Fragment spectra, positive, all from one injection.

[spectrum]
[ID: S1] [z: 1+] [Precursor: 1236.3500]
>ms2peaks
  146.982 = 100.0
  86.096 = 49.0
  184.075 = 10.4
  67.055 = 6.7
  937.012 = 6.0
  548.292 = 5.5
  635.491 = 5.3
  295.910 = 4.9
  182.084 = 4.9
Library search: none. No confident formula. Elutes at 365 s.

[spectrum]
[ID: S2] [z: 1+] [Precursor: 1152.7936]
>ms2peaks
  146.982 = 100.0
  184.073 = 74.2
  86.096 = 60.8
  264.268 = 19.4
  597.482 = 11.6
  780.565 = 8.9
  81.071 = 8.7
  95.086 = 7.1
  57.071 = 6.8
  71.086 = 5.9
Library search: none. No confident formula. Elutes at 315 s.

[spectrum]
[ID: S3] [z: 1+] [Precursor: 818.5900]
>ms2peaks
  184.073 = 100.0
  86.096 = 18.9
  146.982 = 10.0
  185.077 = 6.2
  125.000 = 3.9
Likely the lipid PC 36:2;O2 (C44H84NO10P, [M+H]+). Confidence 0.81. Elutes at 314 s.
Assigned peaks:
  86.096 C5H12N+
  184.073 C5H15NO4P+

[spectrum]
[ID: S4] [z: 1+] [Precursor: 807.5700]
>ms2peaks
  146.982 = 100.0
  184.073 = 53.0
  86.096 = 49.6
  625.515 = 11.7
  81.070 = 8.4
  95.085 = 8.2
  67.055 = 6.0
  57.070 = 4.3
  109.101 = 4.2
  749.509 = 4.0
A weak lead: PC O-36:4;O, C44H82NO8P, [M+Na]+. What was isolated is the M+1 isotope of that ion. Confidence 0.54. Elutes at 457 s.

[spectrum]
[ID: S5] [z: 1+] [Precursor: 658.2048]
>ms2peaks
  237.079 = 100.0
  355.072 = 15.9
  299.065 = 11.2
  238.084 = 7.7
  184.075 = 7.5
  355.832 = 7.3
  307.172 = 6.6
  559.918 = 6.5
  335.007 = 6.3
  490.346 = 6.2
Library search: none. Candidate ion formulas, none certain: C28H36NO17+, score 0.08. Elutes at 41 s.

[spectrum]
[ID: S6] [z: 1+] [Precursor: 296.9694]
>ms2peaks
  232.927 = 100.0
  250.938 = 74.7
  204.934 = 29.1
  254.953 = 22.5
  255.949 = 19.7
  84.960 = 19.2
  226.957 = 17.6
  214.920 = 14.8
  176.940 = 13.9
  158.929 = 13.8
Reads as inorganic or metal-containing ion. Confidence 0.80. Elutes at 201 s.

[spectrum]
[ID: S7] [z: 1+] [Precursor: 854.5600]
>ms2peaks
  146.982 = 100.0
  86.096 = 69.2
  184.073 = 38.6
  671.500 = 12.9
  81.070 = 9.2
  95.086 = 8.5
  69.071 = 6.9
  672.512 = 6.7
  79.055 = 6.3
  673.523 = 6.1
C48H82NNaO8P+; most likely C48H82NO8P as [M+Na]+. No structure assigned. Class: Glycerophospholipids. Confidence 0.89. Elutes at 41 s.
Assigned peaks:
  69.071 C5H9+
  79.055 C6H7+
  81.070 C6H9+
  86.096 C5H12N+
  95.086 C7H11+
  146.982 C2H5NaO4P+

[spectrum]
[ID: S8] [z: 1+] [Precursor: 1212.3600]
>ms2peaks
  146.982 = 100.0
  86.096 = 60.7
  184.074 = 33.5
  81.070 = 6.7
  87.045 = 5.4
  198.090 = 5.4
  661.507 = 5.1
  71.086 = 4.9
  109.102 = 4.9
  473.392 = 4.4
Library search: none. No confident formula. Elutes at 452 s.

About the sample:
Acquired on: Q Exactive
Preparation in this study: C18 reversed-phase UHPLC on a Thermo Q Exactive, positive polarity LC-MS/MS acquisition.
Run type: pooled QC
Method: C18 RP-UHPLC, positive mode, Q Exactive
Dataset: ONR HumanStudy
Accession: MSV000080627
